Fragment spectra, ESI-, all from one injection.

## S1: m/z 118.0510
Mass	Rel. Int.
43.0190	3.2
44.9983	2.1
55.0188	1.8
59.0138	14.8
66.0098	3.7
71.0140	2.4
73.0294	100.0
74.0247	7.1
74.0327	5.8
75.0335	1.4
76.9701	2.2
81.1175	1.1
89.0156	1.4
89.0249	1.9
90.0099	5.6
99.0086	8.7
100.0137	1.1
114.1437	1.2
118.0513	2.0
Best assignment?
Ion C4H8NO3-, likely [M-H]- of C4H9NO3; structure open. The spectrum may be mixed. tR 207 s. CE 30.
Candidates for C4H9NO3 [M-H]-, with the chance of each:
3-amino-3-hydroxy-2-methylpropanoic acid, CC(C(=O)O)C(N)O (0.09)
threonine, CC(O)C(N)C(=O)O (0.05)
other (0.86)
Peak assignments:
118.0513 C4H8NO3- precursor
74.0247 C2H4NO2- (C2H4O lost)
73.0294 C3H5O2- (CH3NO lost)
59.0138 C2H3O2- (C2H5NO lost)

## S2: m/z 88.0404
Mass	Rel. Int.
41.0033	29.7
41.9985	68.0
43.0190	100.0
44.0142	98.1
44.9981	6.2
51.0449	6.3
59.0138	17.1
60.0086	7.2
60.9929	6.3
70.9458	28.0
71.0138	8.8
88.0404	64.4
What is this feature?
Neutral losses: CH3NO to 43.0190, C2H6O to 41.9985. By mass alone: 71.0138 C3H3O2-, 59.0138 C2H3O2-, 43.0190 C2H3O-, 41.0033 C2HO-. The spectrum may be mixed. tR 208 s. CE 30.

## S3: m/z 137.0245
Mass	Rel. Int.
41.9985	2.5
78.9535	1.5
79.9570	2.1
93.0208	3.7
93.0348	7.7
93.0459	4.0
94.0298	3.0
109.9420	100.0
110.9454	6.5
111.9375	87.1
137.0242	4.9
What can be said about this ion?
Ion C7H5O3-, likely [M-H]- of C7H6O3; structure open. tR 208 s. CE 30.

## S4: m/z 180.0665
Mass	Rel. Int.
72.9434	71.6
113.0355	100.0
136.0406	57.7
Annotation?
Ion formula probably C9H10NO3-. tR 208 s. CE 30.

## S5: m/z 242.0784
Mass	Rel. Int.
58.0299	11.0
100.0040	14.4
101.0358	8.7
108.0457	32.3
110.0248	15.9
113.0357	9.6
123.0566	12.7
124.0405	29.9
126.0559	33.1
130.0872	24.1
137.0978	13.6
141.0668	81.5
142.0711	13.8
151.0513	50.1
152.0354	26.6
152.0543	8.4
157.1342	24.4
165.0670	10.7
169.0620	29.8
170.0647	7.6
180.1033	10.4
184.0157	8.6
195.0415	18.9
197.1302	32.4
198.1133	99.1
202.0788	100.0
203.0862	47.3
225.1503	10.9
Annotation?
Ion formula probably C9H12N3O5-. tR 208 s. CE 30.
Peak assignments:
195.0415 C8H7N2O4- (CH5NO lost)
169.0620 C7H9N2O3- (C2H3NO2 lost)
165.0670 C8H9N2O2- (CH3NO3 lost)
152.0354 C7H6NO3- (C2H6N2O2 lost)
151.0513 C7H7N2O2- (C2H5NO3 lost)
141.0668 C6H9N2O2- (C3H3NO3 lost)
130.0872 C6H12NO2- (C3N2O3 lost)
126.0559 C6H8NO2- (C3H4N2O3 lost)
124.0405 C6H6NO2- (C3H6N2O3 lost)
123.0566 C6H7N2O- (C3H5NO4 lost)
113.0357 C4H5N2O2- (C5H7NO3 lost)
110.0248 C5H4NO2- (C4H8N2O3 lost)
108.0457 C6H6NO- (C3H6N2O4 lost)
101.0358 C3H5N2O2- (C6H7NO3 lost)
100.0040 C3H2NO3- (C6H10N2O2 lost)
58.0299 C2H4NO- (C7H8N2O4 lost)

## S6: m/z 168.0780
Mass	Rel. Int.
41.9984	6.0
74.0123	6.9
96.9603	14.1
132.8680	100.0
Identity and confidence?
Ion C7H10N3O2-, likely [M-H]- of C7H11N3O2; structure open. Much of the strong signal is not assigned to this ion. tR 209 s. CE 30.

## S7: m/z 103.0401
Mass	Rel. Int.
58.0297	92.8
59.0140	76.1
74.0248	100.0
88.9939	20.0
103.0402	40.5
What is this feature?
The ion is C4H7O3-. tR 209 s. CE 30.

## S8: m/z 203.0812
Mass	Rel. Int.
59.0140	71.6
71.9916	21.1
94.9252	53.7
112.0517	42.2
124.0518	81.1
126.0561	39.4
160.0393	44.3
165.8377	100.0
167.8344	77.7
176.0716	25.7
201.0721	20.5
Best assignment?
By mass alone: 126.0561 C6H8NO2-, 59.0140 C2H3O2-. The spectrum may be mixed. tR 209 s. CE 30.

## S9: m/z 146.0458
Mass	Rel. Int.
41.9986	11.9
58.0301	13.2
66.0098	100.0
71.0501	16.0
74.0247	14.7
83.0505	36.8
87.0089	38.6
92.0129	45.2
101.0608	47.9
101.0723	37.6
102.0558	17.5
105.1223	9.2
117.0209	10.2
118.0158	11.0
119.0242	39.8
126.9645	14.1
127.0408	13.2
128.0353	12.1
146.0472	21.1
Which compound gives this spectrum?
The ion is C5H8NO4-. tR 210 s. CE 30.

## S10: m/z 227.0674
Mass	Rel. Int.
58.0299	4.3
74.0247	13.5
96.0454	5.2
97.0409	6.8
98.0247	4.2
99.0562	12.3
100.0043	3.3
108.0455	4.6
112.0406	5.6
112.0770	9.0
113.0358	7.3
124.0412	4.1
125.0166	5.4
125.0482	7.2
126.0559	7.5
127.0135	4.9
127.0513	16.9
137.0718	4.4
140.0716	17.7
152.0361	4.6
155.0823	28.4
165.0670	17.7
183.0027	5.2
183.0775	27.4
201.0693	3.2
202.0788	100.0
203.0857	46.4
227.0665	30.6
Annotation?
The ion is C9H11N2O5-. tR 210 s. CE 30.

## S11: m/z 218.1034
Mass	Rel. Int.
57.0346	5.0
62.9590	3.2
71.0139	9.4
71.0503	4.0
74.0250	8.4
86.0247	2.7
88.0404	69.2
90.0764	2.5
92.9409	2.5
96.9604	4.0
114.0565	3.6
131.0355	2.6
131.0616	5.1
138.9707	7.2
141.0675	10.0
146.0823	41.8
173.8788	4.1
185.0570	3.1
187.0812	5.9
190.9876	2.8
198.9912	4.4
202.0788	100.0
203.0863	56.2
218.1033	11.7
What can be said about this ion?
The ion is C9H16NO5-. Much of the strong signal is not assigned to this ion. tR 210 s. CE 30.

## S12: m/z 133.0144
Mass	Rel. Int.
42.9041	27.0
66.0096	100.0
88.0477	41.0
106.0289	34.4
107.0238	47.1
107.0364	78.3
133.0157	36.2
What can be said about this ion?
Ion formula probably C5HN4O-. tR 210 s. CE 30.

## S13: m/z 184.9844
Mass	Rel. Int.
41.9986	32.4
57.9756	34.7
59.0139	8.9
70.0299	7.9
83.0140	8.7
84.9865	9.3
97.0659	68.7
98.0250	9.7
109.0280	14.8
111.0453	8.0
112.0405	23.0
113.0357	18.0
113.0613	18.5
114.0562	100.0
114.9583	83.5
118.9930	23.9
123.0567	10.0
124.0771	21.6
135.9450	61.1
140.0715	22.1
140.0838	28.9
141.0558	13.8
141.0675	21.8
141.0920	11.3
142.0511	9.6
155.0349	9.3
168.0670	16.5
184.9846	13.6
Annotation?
By mass alone: 59.0139 C2H3O2-. tR 211 s. CE 30.

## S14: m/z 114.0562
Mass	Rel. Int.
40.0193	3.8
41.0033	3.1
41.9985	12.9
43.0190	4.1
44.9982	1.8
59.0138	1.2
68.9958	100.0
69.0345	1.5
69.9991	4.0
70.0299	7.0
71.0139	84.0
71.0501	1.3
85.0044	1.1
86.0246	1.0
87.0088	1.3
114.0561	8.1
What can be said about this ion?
The ion is C5H8NO2-. The spectrum may be mixed. tR 211 s. CE 30.

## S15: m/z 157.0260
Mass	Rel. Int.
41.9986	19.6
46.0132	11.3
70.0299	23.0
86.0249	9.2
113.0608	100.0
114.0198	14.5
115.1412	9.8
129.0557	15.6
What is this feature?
The ion is C5H5N2O4-. Much of the strong signal is not assigned to this ion. tR 211 s. CE 30.

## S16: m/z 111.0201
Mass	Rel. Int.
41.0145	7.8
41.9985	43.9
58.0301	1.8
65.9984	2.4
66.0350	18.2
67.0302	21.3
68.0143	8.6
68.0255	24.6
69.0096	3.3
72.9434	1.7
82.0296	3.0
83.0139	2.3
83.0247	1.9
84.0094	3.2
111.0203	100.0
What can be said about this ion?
Neutral losses: HNCO to 68.0143, CO2 to 67.0302. By mass alone: 84.0094 C3H2NO2-, 83.0139 C4H3O2-, 69.0096 C2HN2O-, 68.0143 C3H2NO-, 67.0302 C3H3N2-. tR 211 s. CE 30.

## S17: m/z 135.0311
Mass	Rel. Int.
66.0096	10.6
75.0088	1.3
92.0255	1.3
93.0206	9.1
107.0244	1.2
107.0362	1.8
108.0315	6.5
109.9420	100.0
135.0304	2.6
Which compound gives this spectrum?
Ion formula probably C5H3N4O-. tR 211 s. CE 30.

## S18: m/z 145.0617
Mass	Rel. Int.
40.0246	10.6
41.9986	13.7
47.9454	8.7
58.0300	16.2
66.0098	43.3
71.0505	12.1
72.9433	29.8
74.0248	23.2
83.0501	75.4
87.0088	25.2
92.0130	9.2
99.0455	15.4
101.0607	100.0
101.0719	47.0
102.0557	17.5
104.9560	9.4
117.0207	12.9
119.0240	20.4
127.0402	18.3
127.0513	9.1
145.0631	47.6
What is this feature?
The ion is C5H9N2O3-. The spectrum may be mixed. tR 212 s. CE 30.

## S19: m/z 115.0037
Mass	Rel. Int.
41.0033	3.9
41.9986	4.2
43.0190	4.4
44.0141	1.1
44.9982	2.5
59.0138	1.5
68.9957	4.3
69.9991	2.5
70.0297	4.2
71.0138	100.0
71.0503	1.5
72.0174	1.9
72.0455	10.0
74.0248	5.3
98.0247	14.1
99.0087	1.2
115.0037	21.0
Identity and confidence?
The ion is C4H3O4-. This scan alone may not settle the call. tR 212 s. CE 30.
Peak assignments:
115.0037 C4H3O4- precursor
71.0138 C3H3O2- (CO2 lost)
43.0190 C2H3O- (C2O3 lost)

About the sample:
MS platform: Thermo Orbitrap Exploris 120
Preparation in this study: Cells scraped in cold 80% methanol, sonicated, dried under nitrogen, reconstituted; HILIC (BEH Amide) negative-mode Orbitrap Exploris 120, m/z 70-1050, MS2 HCD; pooled QC injected every 10 runs.
Run type: pooled QC
This injection: material: Tumor cells; chromatography: HILIC; ACQUITY UPLC BEH Amide (150 x 2.1 mm, 1.7 μm)
Data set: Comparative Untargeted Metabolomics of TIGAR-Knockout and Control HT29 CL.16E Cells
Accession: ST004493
